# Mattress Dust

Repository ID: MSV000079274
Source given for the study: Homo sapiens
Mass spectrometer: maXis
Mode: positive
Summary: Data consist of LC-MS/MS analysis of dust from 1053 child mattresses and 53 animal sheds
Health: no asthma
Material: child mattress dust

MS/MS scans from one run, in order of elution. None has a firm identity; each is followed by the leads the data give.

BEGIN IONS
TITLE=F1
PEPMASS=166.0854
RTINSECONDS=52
91.052 4 C7H7+ (C2H5NO2 lost)
93.070 7 C7H9+ (C2H3NO2 lost)
102.045 7
103.054 100 C8H7+ (CH5NO2 lost)
104.057 13
118.066 5 C8H8N+ (CH4O2 lost)
120.080 78 C8H10N+ (CH2O2 lost)
121.083 10
END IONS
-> Tentatively Phenylalanine, NC(Cc1ccccc1)C(=O)O (C9H11NO2, [M+H]+). Confidence 0.67.
Chance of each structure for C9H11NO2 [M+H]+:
- 0.67 Phenylalanine, NC(Cc1ccccc1)C(=O)O
- 0.33 none of these

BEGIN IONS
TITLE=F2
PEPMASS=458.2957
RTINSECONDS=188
114.090 23 C6H12NO+
132.100 14
176.127 9 C8H18NO3+
220.152 28 C10H22NO4+
221.158 6
264.178 26 C12H26NO5+ (C8H18O5 lost)
265.179 5
308.206 13 C14H30NO6+ (C6H14O4 lost)
309.205 5 C18H29O4+ (C2H15NO6 lost)
458.295 100 precursor
END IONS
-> C20H44NO10+; most likely C20H43NO10 as [M+H]+. No structure assigned. Confidence 0.79.
Chance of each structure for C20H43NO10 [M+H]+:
- 0.26 OCCOCCOCCOCCNCCOCCOCCOCCOCCOCCO
- 0.03 OCCOCCOCCOCCN(CCOCCOCCO)CCOCCOCCO (in silico)
- 0.03 OCCOCCOCCOCCN(CCOCCO)CCOCCOCCOCCO (in silico)
- 0.68 none of these

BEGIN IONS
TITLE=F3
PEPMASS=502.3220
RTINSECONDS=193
114.090 15 C6H12NO+
176.127 18 C8H18NO3+
220.153 26 C10H22NO4+
264.179 24 C12H26NO5+
308.207 16 C14H30NO6+ (C8H18O5 lost)
309.222 5
352.231 17 C16H34NO7+ (C6H14O4 lost)
502.322 100 precursor
END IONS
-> Tentative composition C22H48NO11+. Confidence 0.63.
Chance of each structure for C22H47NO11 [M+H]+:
- 0.09 OCCOCCOCCOCCNCCOCCOCCOCCOCCOCCOCCO
- 0.07 OCCOCCOCCOCCOCCNCCOCCOCCOCCOCCOCCO
- 0.03 OCCOCCOCCOCCOCCN(CCO)CCOCCOCCOCCOCCO (in silico)
- 0.03 OCCOCCOCCOCCN(CCOCCOCCO)CCOCCOCCOCCO (in silico)
- 0.78 none of these

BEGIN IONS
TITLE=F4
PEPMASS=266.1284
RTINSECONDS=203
106.063 4
195.091 100 C13H11N2+ (C3H5NO lost)
196.096 19
266.128 34 precursor
END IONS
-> C16H16N3O+; most likely C16H15N3O as [M+H]+. No structure assigned. Confidence 0.73.

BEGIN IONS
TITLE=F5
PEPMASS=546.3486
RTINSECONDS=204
114.090 12 C6H12NO+
176.128 9 C8H18NO3+
220.153 17 C10H22NO4+
221.155 4
264.179 20 C12H26NO5+
265.183 4
308.206 15 C14H30NO6+
352.231 10 C16H34NO7+ (C8H18O5 lost)
396.259 9 C18H38NO8+ (C6H14O4 lost)
546.348 100 precursor
END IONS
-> C24H52NO12+; most likely C24H51NO12 as [M+H]+. No structure assigned. Confidence 0.73.
Chance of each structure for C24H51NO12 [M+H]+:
- 0.10 OCCOCCOCCOCCOCCOCCNCCOCCOCCOCCOCCOCCO
- 0.08 OCCOCCOCCOCCNCCOCCOCCOCCOCCOCCOCCOCCO
- 0.05 OCCOCCOCCOCCOCCNCCOCCOCCOCCOCCOCCOCCO
- 0.77 none of these

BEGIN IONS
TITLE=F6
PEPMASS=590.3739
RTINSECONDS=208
114.091 9 C6H12NO+
176.127 8 C8H18NO3+
220.154 7 C10H22NO4+
264.179 16 C12H26NO5+
308.205 18 C14H30NO6+
352.232 13 C16H34NO7+
353.234 3
396.256 12 C18H38NO8+ (C8H18O5 lost)
440.285 4 C20H42NO9+ (C6H14O4 lost)
590.373 100 precursor
END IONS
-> Tentative composition C26H56NO13+. Confidence 0.53.
Chance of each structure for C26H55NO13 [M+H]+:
- 0.06 OCCOCCOCCOCCOCCOCCNCCOCCOCCOCCOCCOCCOCCO
- 0.05 NCCOCCOCCOCCOCCOCCOCCOCCOCCOCCOCCOCCOCCO
- 0.89 none of these

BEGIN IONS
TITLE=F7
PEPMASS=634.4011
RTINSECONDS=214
114.090 8 C6H12NO+
176.127 4 C8H18NO3+
220.153 5 C10H22NO4+
264.180 9 C12H26NO5+
308.205 15 C14H30NO6+
352.232 16 C16H34NO7+
353.233 4
396.261 10 C18H38NO8+
440.286 3 C20H42NO9+ (C8H18O5 lost)
634.402 100 precursor
END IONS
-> Tentative composition C28H60NO14+. Confidence 0.59.
Chance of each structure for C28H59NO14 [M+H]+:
- 0.06 NCCOCCOCCOCCOCCOCCOCCOCCOCCOCCOCCOCCOCCOCCO
- 0.06 OCCOCCOCCOCCOCCOCCOCCNCCOCCOCCOCCOCCOCCOCCO
- 0.05 OCCOCCOCCOCCOCCOCCNCCOCCOCCOCCOCCOCCOCCOCCO
- 0.83 none of these

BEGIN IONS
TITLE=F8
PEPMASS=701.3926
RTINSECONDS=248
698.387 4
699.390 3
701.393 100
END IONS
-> The ion is C30H62NaO16+. This ion alone may not settle the call.

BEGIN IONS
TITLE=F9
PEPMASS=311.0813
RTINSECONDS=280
108.044 33 C6H6NO+
141.053 7
154.060 13 C6H8N3O2+ (piece *Nc1cc(OC)nc(OC)n1)
155.068 7
156.011 25 C6H6NO2S+ (piece *S(=O)(=O)c1ccc(N)cc1)
156.076 100 C6H10N3O2+ (piece *Nc1cc(OC)nc(OC)n1)
173.057 9 C6H9N2O4+ (C6H6N2S lost)
218.022 9
245.103 13 C12H13N4O2+ (H2O2S lost)
311.080 12 precursor
END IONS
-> Likely Sulfadimethoxine, COc1cc(NS(=O)(=O)c2ccc(N)cc2)nc(OC)n1 (C12H14N4O4S, [M+H]+). Likely class: Benzene and substituted derivatives. Confidence 0.78.
Chance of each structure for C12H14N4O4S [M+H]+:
- 0.78 Sulfadimethoxine, COc1cc(NS(=O)(=O)c2ccc(N)cc2)nc(OC)n1
- 0.09 sulphamoprine, COc1cc(OC)nc(NS(=O)(=O)c2ccc(N)cc2)n1
- 0.05 Sulfadoxine, COc1ncnc(NS(=O)(=O)c2ccc(N)cc2)c1OC
- 0.08 none of these

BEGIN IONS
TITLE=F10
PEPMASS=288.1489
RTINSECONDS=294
92.050 5 C6H6N+ (C13H12N2 lost)
117.044 5 C7H5N2+ (C12H13N lost)
168.080 5 C12H10N+ (C7H8N2 lost)
195.090 100 C13H11N2+ (C6H7N lost)
196.093 11
197.094 5
288.148 22 precursor
END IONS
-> Tentatively Triphenylguanidine, c1ccc(N=C(Nc2ccccc2)Nc2ccccc2)cc1 (C19H17N3, [M+H]+). Likely class: Benzene and substituted derivatives. Confidence 0.64.
Chance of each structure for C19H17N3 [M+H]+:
- 0.64 Triphenylguanidine, c1ccc(N=C(Nc2ccccc2)Nc2ccccc2)cc1
- 0.36 none of these

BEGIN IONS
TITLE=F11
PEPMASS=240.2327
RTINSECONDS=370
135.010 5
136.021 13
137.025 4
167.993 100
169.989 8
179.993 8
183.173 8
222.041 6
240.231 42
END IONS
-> Tentative composition C15H30NO+. A better scan would help confirm this. Some main peaks are unassigned, so the spectrum may be mixed.

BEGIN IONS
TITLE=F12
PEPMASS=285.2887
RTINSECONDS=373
109.107 6
183.173 12 C12H23O+ (C5H14N2 lost)
240.232 100 C15H30NO+ (C2H7N lost)
241.232 17
285.288 5 precursor
END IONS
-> Likely N-[3-(Dimethylamino)propyl]dodecanamide, CCCCCCCCCCCC(=O)NCCCN(C)C or a close isomer (C17H36N2O, [M+H]+). Likely class: Fatty Acyls. Confidence 0.90.
Chance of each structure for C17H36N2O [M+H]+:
- 0.90 N-[3-(Dimethylamino)propyl]dodecanamide, CCCCCCCCCCCC(=O)NCCCN(C)C
- 0.10 none of these

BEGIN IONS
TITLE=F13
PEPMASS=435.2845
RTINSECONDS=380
107.085 5 C8H11+
121.039 26 C6H5N2O+
125.093 12
139.049 100 C6H7N2O2+
140.053 5
171.103 5 C9H15O3+
279.224 8
417.276 21 C24H37N2O4+ (H2O lost)
418.278 6
435.283 55 precursor
END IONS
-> C24H39N2O5+; most likely C24H38N2O5 as [M+H]+. No structure assigned. Confidence 0.83.
Chance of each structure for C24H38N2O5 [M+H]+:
- 0.11 O=C(O)CCCCCCCCCCCCCCCCC(=O)Nc1ncccc1C(=O)O (in silico)
- 0.89 none of these

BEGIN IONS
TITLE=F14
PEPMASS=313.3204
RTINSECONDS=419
268.263 100 C17H34NO+ (C2H7N lost)
269.265 15
270.270 3
313.321 10 precursor
END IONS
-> Likely N-[3-(dimethylamino)propyl]tetradecanamide, CCCCCCCCCCCCCC(=O)NCCCN(C)C or a close isomer (C19H40N2O, [M+H]+). Likely class: Fatty Acyls. Confidence 0.81.
Chance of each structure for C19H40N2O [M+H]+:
- 0.81 N-[3-(dimethylamino)propyl]tetradecanamide, CCCCCCCCCCCCCC(=O)NCCCN(C)C
- 0.19 none of these

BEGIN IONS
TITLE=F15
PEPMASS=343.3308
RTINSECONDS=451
255.228 13
282.278 100 C18H36NO+ (C2H7NO lost)
283.283 15
326.301 20
327.306 9
343.326 4
END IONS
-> Tentative composition C20H43N2O2+. This ion alone may not settle the call. Confidence 0.50.

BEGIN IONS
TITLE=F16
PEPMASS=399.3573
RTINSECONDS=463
296.294 100 C19H38NO+ (C4H9NO2 lost)
297.297 21
END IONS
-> Likely pendecamaine, CCCCCCCCCCCCCCCC(=O)NCCC[N+](C)(C)CC(=O)[O-] or a close isomer (C23H46N2O3, [M+H]+). Likely class: Carboxylic acids and derivatives. Confidence 0.80.
Chance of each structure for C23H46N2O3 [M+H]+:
- 0.80 pendecamaine, CCCCCCCCCCCCCCCC(=O)NCCC[N+](C)(C)CC(=O)[O-]
- 0.20 none of these

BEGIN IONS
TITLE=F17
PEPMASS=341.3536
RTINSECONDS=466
296.295 100 C19H38NO+ (C2H7N lost)
297.297 16
341.352 12 precursor
END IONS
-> Likely N-[3-(dimethylamino)propyl]hexadecanamide, CCCCCCCCCCCCCCCC(=O)NCCCN(C)C or a close isomer (C21H44N2O, [M+H]+). Likely class: Fatty Acyls. Confidence 0.74.
Chance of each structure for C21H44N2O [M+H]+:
- 0.74 N-[3-(dimethylamino)propyl]hexadecanamide, CCCCCCCCCCCCCCCC(=O)NCCCN(C)C
- 0.26 none of these

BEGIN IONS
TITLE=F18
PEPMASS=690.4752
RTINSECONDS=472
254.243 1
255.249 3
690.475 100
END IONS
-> Tentative composition C34H69NNaO11+. This ion alone may not settle the call.

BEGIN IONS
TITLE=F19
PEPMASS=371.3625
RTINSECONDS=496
283.263 12 C18H35O2+ (C4H12N2 lost)
284.266 6
310.309 100 C20H40NO+ (C2H7NO lost)
311.311 33
354.334 9 C22H44NO2+ (NH3 lost)
355.338 5
371.360 9 precursor
END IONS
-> C22H47N2O2+; most likely C22H46N2O2 as [M+H]+. No structure assigned. Confidence 0.99.
Chance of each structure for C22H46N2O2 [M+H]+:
- 0.30 N-[2-(2-hydroxyethylamino)ethyl]octadecanamide, CCCCCCCCCCCCCCCCCC(=O)NCCNCCO
- 0.03 N-(2-aminoethyl)-N-(2-hydroxyethyl)octadecanamide, CCCCCCCCCCCCCCCCCC(=O)N(CCN)CCO
- 0.67 none of these

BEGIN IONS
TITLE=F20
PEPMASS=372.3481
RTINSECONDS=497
283.262 100 C18H35O2+ (C4H11NO lost)
284.264 20
285.267 3
310.310 62 C20H40NO+ (C2H6O2 lost)
311.311 11
354.334 7 C22H44NO2+ (H2O lost)
372.347 6 precursor
END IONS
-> C22H46NO3+; most likely C22H45NO3 as [M+H]+. No structure assigned. Confidence 0.82.
Chance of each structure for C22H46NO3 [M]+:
- 0.11 2-hexadecanoyloxyethyl-(2-hydroxyethyl)-dimethylazanium, CCCCCCCCCCCCCCCC(=O)OCC[N+](C)(C)CCO
- 0.89 none of these

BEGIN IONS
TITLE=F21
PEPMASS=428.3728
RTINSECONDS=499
309.277 100 C20H37O2+ (C5H13NO2 lost)
310.280 31
311.285 6
385.184 8
END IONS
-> [M]+ of C25H50NO4; a weak lead is CCCCCCCCC=CCCCCCCCC(=O)OCC[N+](C)(CCO)CCO or something close to it. Confidence 0.59.
Chance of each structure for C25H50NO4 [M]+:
- 0.59 CCCCCCCCC=CCCCCCCCC(=O)OCC[N+](C)(CCO)CCO
- 0.41 none of these

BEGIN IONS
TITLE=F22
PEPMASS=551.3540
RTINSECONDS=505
156.074 2
171.061 2 C6H12NaO4+
186.082 2
199.091 2
218.072 2
227.201 2 C14H27O2+
425.221 2
465.249 4 C23H38NaO8+ (C6H14 lost)
551.354 100 precursor
END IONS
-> C29H52NaO8+; most likely C29H52O8 as [M+Na]+. No structure assigned. A better scan would help confirm this. Confidence 0.89.
Chance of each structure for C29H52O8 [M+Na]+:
- 0.39 CCCCCCC(C)(C)c1ccc(OCCOCCOCCOCCOCCOCCOCCO)cc1
- 0.03 CCC(C)(C)CC(C)(C)c1ccc(OCCOCCOCCOCCOCCOCCOCCO)cc1 (in silico)
- 0.58 none of these

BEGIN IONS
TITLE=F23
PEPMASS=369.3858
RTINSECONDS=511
324.328 100 C21H42NO+ (C2H7N lost)
325.329 30
326.331 3
369.385 22 precursor
END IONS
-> Likely Stearamidopropyl dimethylamine, CCCCCCCCCCCCCCCCCC(=O)NCCCN(C)C or a close isomer (C23H48N2O, [M+H]+). Confidence 0.80.
Chance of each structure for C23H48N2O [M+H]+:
- 0.80 Stearamidopropyl dimethylamine, CCCCCCCCCCCCCCCCCC(=O)NCCCN(C)C
- 0.20 none of these

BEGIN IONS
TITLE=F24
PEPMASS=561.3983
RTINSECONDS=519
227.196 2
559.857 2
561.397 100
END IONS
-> Tentative composition C28H58NaO9+. A better scan would help confirm this.

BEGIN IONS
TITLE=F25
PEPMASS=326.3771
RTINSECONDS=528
186.220 26 C12H28N+ (C10H20 lost)
187.224 5
326.376 100 precursor
END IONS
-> Didecyl-dimethylammonium, CCCCCCCCCC[N+](C)(C)CCCCCCCCCC or a close isomer (C22H48N, [M]+). Likely class: Organonitrogen compounds. Confidence 0.96.
Chance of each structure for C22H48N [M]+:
- 0.96 Didecyl-dimethylammonium, CCCCCCCCCC[N+](C)(C)CCCCCCCCCC
- 0.04 none of these

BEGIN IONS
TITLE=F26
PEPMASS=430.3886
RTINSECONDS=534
282.278 7 C18H36NO+ (C7H16O3 lost)
311.293 100 C20H39O2+ (C5H13NO2 lost)
312.297 26
428.771 5
430.385 10 precursor
END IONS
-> [M]+ of C25H52NO4; a weak lead is bis(2-hydroxyethyl)-methyl-(2-octadecanoyloxyethyl)azanium, CCCCCCCCCCCCCCCCCC(=O)OCC[N+](C)(CCO)CCO or something close to it. Confidence 0.62.
Chance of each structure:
- 0.62 bis(2-hydroxyethyl)-methyl-(2-octadecanoyloxyethyl)azanium, CCCCCCCCCCCCCCCCCC(=O)OCC[N+](C)(CCO)CCO as [M]+
- 0.04 2-(2-prop-2-enoxyethoxy)ethyl octadecanoate, C=CCOCCOCCOC(=O)CCCCCCCCCCCCCCCCC as [M+NH4]+
- 0.03 2-[2-[2-(methylamino)ethoxy]ethoxy]ethyl octadecanoate, CCCCCCCCCCCCCCCCCC(=O)OCCOCCOCCNC as [M+H]+
- 0.31 none of these

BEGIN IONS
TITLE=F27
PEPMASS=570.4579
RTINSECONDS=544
133.085 85 C6H13O3+
177.111 40 C8H17O4+
183.210 15 C13H27+
221.137 12 C10H21O5+
227.236 6 C15H31O+
271.262 17 C17H35O2+
371.226 17 C16H35O9+ (C13H29N lost)
553.430 10 C29H61O9+ (NH3 lost)
554.427 7 C28H60NO9+ (CH4 lost)
568.417 100
END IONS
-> C29H64NO9+; most likely C29H60O9 as [M+NH4]+. No structure assigned. Likely class: Organooxygen compounds. Confidence 0.84.
Chance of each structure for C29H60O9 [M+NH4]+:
- 0.19 CCCCCCCCCCCCCOCCOCCOCCOCCOCCOCCOCCOCCO
- 0.05 CC(C)CCCCCCCCCCOCCOCCOCCOCCOCCOCCOCCOCCO
- 0.76 none of these

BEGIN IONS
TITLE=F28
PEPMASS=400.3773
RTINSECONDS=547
311.293 100 C20H39O2+ (C4H11NO lost)
312.295 28
338.338 5 C22H44NO+ (C2H6O2 lost)
400.373 14
END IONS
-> Tentative composition C24H50NO3+. Confidence 0.83.

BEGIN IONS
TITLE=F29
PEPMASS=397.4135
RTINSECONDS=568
352.356 100 C23H46NO+ (C2H7N lost)
353.359 34
397.413 20 precursor
END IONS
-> C25H53N2O+; most likely C25H52N2O as [M+H]+. No structure assigned. Likely class: Fatty Acyls. Confidence 0.98.
Chance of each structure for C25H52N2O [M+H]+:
- 0.48 N-[3-(dimethylamino)propyl]icosanamide, CCCCCCCCCCCCCCCCCCCC(=O)NCCCN(C)C
- 0.52 none of these

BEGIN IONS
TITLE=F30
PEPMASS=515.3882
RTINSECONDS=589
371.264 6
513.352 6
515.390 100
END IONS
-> Tentative composition C27H56NaO7+. This ion alone may not settle the call.
